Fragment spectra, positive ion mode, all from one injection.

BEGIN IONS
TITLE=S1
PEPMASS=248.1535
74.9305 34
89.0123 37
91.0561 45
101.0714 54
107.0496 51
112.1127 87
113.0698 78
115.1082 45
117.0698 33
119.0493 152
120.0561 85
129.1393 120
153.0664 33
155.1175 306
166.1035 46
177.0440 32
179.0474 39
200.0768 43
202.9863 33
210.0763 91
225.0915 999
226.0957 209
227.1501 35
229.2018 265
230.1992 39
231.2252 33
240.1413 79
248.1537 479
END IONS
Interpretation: By mass alone: 129.1393 C7H17N2+, 112.1127 C7H14N+, 101.0714 C4H9N2O+. No confident formula. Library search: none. Retention 140 s.

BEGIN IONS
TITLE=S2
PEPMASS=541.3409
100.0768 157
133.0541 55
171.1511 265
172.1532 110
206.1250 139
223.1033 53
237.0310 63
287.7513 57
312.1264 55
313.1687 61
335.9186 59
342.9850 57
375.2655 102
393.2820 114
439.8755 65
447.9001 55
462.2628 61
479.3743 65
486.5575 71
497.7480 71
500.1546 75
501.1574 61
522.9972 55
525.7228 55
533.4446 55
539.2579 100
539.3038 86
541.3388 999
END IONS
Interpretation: Tentative composition C30H45N4O5+. A better scan would help confirm this. Retention 161 s.

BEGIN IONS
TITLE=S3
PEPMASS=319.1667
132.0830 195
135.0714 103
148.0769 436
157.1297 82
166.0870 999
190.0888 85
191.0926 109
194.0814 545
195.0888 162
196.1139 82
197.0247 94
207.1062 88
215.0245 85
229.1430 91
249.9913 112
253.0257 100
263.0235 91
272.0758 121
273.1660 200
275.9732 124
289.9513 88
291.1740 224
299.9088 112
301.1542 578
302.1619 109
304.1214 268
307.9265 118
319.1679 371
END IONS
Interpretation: Tentative composition C17H23N2O4+. A better scan would help confirm this. Retention 193 s.

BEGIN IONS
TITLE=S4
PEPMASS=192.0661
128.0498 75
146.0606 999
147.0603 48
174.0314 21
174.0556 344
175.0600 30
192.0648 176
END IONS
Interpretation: [M+H]+ of C10H9NO3, probably (2-oxo-2,3-dihydro-1H-indol-3-yl)acetic acid, O=C(O)CC1C(O)=Nc2ccccc21. Confidence 0.78. Retention 128 s.
Peaks:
  128.0498: C9H6N+ (CH2O2 + H2O lost)
  146.0606: C9H8NO+ (CH2O2 lost)
  174.0556: C10H8NO2+ (H2O lost)
  192.0648: C10H10NO3+ (precursor)
Chance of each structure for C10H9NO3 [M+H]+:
  (2-oxo-2,3-dihydro-1H-indol-3-yl)acetic acid, O=C(O)CC1C(O)=Nc2ccccc21: 78%
  4-hydroxy-1,2-dihydroquinoline-2-carboxylic acid, O=C(O)C1C=C(O)c2ccccc2N1: 3%
  none of these: 19%

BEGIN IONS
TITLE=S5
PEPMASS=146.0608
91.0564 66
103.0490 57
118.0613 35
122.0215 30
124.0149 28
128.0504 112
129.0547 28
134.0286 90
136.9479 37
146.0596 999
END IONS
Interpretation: The ion is C9H8NO+. May be an in-source fragment. Retention 128 s.

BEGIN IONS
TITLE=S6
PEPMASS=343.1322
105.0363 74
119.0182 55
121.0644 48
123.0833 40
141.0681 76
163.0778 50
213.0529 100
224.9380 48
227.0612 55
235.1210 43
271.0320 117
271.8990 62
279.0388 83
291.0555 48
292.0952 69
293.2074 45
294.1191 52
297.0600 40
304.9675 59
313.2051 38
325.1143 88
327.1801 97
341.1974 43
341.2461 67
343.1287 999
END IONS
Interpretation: Tentative composition C18H19N2O5+. A better scan would help confirm this. Retention 135 s.

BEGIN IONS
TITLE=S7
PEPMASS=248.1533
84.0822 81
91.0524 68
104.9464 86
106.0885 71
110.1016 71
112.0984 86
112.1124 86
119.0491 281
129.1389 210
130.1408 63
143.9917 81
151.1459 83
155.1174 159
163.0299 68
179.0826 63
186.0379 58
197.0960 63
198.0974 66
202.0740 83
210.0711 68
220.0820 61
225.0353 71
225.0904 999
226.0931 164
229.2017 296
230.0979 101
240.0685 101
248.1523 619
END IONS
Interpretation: By mass alone: 129.1389 C7H17N2+, 112.1124 C7H14N+. No confident formula. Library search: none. Retention 138 s.

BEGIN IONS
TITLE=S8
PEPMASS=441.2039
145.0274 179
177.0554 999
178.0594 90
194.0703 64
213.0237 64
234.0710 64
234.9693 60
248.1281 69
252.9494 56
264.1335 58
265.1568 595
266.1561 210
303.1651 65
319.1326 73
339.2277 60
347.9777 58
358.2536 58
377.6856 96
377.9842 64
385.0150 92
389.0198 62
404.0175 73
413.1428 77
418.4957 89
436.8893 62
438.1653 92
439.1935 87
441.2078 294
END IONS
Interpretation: [M+H]+ of C24H28N2O6; probably Diferuloyl putrescine, COc1cc(C=CC(=O)NCCCCNC(=O)C=Cc2ccc(O)c(OC)c2)ccc1O or a near isomer. Likely class: Cinnamic acids and derivatives. Confidence 0.76. Retention 208 s.
Peaks:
  177.0554: C10H9O3+
  248.1281: C14H18NO3+ (C10H11NO3 lost)
  265.1568: C14H21N2O3+ (C10H8O3 lost)
  266.1561: C18H20NO+ (C6H9NO5 lost)
  441.2078: C24H29N2O6+ (precursor)
Chance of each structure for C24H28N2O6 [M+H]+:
  Diferuloyl putrescine, COc1cc(C=CC(=O)NCCCCNC(=O)C=Cc2ccc(O)c(OC)c2)ccc1O: 47%
  COc1ccc(C=CC(=O)NCCCCNC(=O)C=Cc2ccc(OC)c(O)c2)cc1O: 9%
  none of these: 44%

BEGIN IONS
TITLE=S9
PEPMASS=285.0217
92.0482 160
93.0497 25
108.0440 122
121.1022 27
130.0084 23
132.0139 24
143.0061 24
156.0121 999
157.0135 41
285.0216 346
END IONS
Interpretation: Tentatively Sulfachloropyridazine, Nc1ccc(S(=O)(=O)Nc2ccc(Cl)nn2)cc1 (C10H9ClN4O2S, [M+H]+). Likely class: Benzene and substituted derivatives. A better scan would help confirm this. Confidence 0.54. Retention 151 s.
Peaks:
  108.0440: C4H4N4+•
  156.0121: C6H6NO2S+ (C4H4ClN3 lost)
  285.0216: C10H10ClN4O2S+ (precursor)
Chance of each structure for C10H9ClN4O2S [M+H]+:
  Sulfachloropyridazine, Nc1ccc(S(=O)(=O)Nc2ccc(Cl)nn2)cc1: 54%
  Sulfaclozine, Nc1ccc(S(=O)(=O)Nc2cncc(Cl)n2)cc1: 33%
  sulfachlorpyrazine, Nc1ccc(S(=O)(=O)Nc2cnc(Cl)cn2)cc1: 3%
  none of these: 10%

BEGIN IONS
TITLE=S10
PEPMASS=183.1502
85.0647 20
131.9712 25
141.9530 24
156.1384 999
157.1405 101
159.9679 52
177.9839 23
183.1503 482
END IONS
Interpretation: Likely formula C10H18N2O ([M+H]+, ion C10H19N2O+). A better scan would help confirm this. Confidence 0.86. Retention 182 s.
Peaks:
  156.1384: C9H18NO+ (HCN lost)
  183.1503: C10H19N2O+ (precursor)

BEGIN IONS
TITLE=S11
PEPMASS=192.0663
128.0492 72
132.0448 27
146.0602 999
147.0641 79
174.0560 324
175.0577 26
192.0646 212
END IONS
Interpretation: [M+H]+ of C10H9NO3, probably (2-oxo-2,3-dihydro-1H-indol-3-yl)acetic acid, O=C(O)CC1C(O)=Nc2ccccc21. Likely class: Indoles and derivatives. Confidence 0.78. Retention 129 s.
Peaks:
  128.0492: C9H6N+ (CH2O2 + H2O lost)
  146.0602: C9H8NO+ (CH2O2 lost)
  174.0560: C10H8NO2+ (H2O lost)
  192.0646: C10H10NO3+ (precursor)
Chance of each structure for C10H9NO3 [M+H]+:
  (2-oxo-2,3-dihydro-1H-indol-3-yl)acetic acid, O=C(O)CC1C(O)=Nc2ccccc21: 78%
  4-hydroxy-1,2-dihydroquinoline-2-carboxylic acid, O=C(O)C1C=C(O)c2ccccc2N1: 3%
  none of these: 19%

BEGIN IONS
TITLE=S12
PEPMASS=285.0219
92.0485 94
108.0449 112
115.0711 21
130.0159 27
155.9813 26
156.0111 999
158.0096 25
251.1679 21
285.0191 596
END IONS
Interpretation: No confident formula. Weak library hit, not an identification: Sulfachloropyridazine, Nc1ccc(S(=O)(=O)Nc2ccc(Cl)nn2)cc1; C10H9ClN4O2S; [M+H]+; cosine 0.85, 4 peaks. Retention 152 s.

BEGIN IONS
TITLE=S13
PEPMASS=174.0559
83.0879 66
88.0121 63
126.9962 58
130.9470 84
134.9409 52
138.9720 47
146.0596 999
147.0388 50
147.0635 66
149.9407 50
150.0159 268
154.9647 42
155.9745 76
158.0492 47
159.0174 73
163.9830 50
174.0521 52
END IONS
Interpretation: The ion is C10H8NO2+. A better scan would help confirm this. Retention 129 s.

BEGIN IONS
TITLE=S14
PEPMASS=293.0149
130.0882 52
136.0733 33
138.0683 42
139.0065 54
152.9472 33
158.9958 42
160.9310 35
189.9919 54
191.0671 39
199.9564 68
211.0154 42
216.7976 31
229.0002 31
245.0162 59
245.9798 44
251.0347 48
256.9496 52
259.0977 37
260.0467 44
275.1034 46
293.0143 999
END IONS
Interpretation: Tentative composition C9H10N4NaO2S2+. A better scan would help confirm this. Retention 133 s.

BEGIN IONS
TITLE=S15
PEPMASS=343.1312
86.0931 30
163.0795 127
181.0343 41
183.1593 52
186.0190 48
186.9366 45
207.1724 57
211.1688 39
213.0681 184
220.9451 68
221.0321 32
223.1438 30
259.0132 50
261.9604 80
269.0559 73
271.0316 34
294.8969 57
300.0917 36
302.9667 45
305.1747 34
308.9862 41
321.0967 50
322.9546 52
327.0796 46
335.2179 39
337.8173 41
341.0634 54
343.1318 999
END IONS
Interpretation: Tentative composition C18H19N2O5+. A better scan would help confirm this. Retention 136 s.

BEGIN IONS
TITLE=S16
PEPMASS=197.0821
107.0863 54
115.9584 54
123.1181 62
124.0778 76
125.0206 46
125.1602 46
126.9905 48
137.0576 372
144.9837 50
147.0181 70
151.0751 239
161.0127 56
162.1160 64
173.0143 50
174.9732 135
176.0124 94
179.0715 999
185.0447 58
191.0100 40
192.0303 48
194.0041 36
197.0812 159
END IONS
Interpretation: Likely formula C10H12O4 ([M+H]+, ion C10H13O4+). Confidence 0.81. Retention 157 s.
Peaks:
  107.0863: C8H11+ (C2H2O4 lost)
  179.0715: C10H11O3+ (H2O lost)
  197.0812: C10H13O4+ (precursor)
Chance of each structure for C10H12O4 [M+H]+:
  Xanthoxylin, COc1cc(O)c(C(C)=O)c(OC)c1: 34%
  2',6'-Dimethoxy-4'-hydroxyacetophenone, COc1cc(O)cc(OC)c1C(C)=O: 5%
  3,7-dimethyl-2,3,7,8-tetrahydropyrano[4,3-b]pyran-4,5-dione, CC1CC2=C(C(=O)O1)C(=O)C(C)CO2: 4%
  none of these: 57%

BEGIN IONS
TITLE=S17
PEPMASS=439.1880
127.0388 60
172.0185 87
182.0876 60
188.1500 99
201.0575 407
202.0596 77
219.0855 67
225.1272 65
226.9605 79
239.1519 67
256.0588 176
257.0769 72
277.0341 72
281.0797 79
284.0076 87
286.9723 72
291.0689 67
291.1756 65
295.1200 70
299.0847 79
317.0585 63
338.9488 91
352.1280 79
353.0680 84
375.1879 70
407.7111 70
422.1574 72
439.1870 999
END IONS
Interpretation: Tentative composition C24H27N2O6+. A better scan would help confirm this. Retention 166 s.

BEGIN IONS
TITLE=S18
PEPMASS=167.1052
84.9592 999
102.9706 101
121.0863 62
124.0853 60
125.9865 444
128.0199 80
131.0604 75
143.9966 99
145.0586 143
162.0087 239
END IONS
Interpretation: Likely inorganic or metal-containing ion. A better scan would help confirm this. Confidence 0.76. Retention 151 s.

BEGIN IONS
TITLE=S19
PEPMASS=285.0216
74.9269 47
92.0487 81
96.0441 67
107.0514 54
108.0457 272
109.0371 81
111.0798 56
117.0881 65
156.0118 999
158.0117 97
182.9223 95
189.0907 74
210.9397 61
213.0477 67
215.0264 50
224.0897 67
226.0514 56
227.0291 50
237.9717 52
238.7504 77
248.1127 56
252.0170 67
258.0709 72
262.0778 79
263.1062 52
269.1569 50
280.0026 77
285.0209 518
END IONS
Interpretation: Tentatively Sulfachloropyridazine, Nc1ccc(S(=O)(=O)Nc2ccc(Cl)nn2)cc1 (C10H9ClN4O2S, [M+H]+). Likely class: Benzene and substituted derivatives. A better scan would help confirm this. Confidence 0.54. Retention 150 s.
Peaks:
  96.0441: C5H6NO+ (C5H4ClN3OS lost)
  108.0457: C6H6NO+ (C4H4ClN3OS lost)
  156.0118: C6H6NO2S+ (C4H4ClN3 lost)
  158.0117: C5H5ClN3O+ (C5H5NOS lost)
  285.0209: C10H10ClN4O2S+ (precursor)
Chance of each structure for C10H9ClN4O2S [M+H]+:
  Sulfachloropyridazine, Nc1ccc(S(=O)(=O)Nc2ccc(Cl)nn2)cc1: 54%
  Sulfaclozine, Nc1ccc(S(=O)(=O)Nc2cncc(Cl)n2)cc1: 28%
  sulfachlorpyrazine, Nc1ccc(S(=O)(=O)Nc2cnc(Cl)cn2)cc1: 3%
  none of these: 15%

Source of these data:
Organism: Homo sapiens
Acquired on: impact
Preparation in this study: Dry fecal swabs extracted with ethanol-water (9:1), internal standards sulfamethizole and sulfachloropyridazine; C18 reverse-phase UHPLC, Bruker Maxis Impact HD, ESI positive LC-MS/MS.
Sample: method: C18 reverse phase, ESI positive, Maxis Impact HD; clinical group: healthy; material: feces; time: day 24; extract: ethanol-water (9:1)
Study: Malawi Legume Study
